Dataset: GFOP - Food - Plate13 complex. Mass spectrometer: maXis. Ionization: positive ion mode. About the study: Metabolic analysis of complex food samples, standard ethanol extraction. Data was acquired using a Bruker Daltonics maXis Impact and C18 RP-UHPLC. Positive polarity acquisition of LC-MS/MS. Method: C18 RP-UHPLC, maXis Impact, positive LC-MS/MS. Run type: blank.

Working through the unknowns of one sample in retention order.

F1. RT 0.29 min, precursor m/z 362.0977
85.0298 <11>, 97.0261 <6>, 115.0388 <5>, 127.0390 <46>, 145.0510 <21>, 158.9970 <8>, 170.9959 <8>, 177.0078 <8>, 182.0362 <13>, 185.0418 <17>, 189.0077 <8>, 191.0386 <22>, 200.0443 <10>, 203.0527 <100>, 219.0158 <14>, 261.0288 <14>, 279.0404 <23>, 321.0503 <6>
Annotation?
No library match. No formula scored well. By mass alone: 115.0388 C5H7O3+.

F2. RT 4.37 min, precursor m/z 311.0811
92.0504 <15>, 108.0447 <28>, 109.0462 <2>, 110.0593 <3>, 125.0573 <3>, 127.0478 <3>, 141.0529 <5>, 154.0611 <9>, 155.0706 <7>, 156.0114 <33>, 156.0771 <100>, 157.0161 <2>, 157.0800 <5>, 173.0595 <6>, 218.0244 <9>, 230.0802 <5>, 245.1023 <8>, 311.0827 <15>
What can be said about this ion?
Likely Sulfadimethoxine, COc1cc(NS(=O)(=O)c2ccc(N)cc2)nc(OC)n1 (C12H14N4O4S, [M+H]+). Likely class: Benzene and substituted derivatives.
Candidates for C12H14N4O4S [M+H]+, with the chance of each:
- Sulfadimethoxine, COc1cc(NS(=O)(=O)c2ccc(N)cc2)nc(OC)n1, p=0.79
- sulphamoprine, COc1cc(OC)nc(NS(=O)(=O)c2ccc(N)cc2)n1, p=0.09
- Sulfadoxine, COc1ncnc(NS(=O)(=O)c2ccc(N)cc2)c1OC, p=0.05
- other, p=0.07
Annotated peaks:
- 92.0504: C6H6N+
- 108.0447: C6H6NO+
- 154.0611: C6H8N3O2+
- 155.0706: C8H11O3+
- 156.0114: C6H6NO2S+
- 156.0771: C6H10N3O2+
- 218.0244: C6H8N3O4S+
- 245.1023: C12H13N4O2+
- 311.0827: C12H15N4O4S+ (precursor)

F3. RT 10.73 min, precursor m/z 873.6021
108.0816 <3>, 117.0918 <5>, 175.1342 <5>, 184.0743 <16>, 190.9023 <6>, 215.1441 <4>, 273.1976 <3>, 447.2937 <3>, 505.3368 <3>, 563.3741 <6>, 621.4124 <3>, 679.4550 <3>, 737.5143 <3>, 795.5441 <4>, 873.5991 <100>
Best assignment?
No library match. No formula scored well. By mass alone: 117.0918 C6H13O2+, 108.0816 C7H10N+.
